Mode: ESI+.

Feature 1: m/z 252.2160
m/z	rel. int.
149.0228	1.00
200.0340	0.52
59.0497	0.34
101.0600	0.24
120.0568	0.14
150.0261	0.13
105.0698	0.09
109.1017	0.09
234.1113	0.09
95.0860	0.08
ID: No confident formula. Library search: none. Eluted at 5.4 min.

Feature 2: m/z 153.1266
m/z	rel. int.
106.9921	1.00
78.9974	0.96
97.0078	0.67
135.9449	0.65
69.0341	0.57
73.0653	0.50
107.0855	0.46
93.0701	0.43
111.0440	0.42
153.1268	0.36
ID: C10H17O+; most likely C10H16O as [M+H]+. No structure assigned. Much of the strong signal is not assigned to this ion. Eluted at 5.3 min.

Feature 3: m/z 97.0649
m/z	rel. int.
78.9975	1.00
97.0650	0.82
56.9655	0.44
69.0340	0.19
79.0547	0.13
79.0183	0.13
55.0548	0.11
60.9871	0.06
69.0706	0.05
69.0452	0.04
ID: Tentative composition C6H9O+. Possibly formed in the source. Eluted at 5.4 min.

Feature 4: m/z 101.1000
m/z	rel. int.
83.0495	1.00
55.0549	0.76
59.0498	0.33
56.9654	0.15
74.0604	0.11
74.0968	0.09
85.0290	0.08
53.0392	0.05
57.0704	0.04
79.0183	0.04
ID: No confident formula. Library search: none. Eluted at 5.4 min.

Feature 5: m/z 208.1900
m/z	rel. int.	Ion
87.0443	1.00	C4H7O2+
73.0652	0.70	C4H9O+
59.0497	0.47	C3H7O+
184.9691	0.29
84.9601	0.28
105.0548	0.22	C4H9O3+
101.0597	0.20	C5H9O2+
69.0340	0.11	C4H5O+
191.0227	0.10
144.9584	0.10
ID: Tentative composition C10H26NO3+. Eluted at 5.4 min.

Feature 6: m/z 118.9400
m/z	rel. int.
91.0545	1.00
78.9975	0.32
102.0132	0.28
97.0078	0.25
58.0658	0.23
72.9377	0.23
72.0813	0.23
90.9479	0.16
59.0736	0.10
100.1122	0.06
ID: No confident formula. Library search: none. Eluted at 5.3 min.

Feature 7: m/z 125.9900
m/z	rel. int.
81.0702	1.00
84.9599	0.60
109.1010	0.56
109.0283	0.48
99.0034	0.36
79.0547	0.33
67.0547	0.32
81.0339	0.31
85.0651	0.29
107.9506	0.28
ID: No confident formula. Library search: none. Eluted at 5.3 min.

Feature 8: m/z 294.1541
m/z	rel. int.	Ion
157.0491	1.00	C7H9O4+
115.0385	0.19	C5H7O3+
129.0184	0.14	C5H5O4+
171.1377	0.03
133.0491	0.03
158.0527	0.02
185.0449	0.02
227.1979	0.02
207.0103	0.02
201.0926	0.02
ID: Likely Triethyl citrate, CCOC(=O)CC(O)(CC(=O)OCC)C(=O)OCC (C12H20O7, [M+NH4]+). Eluted at 5.4 min.
Candidates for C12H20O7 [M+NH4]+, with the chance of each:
  0.88 Triethyl citrate, CCOC(=O)CC(O)(CC(=O)OCC)C(=O)OCC
  0.12 other

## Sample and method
The study covers: Bacteria, Fungi
MS platform: Q Exactive Plus
Run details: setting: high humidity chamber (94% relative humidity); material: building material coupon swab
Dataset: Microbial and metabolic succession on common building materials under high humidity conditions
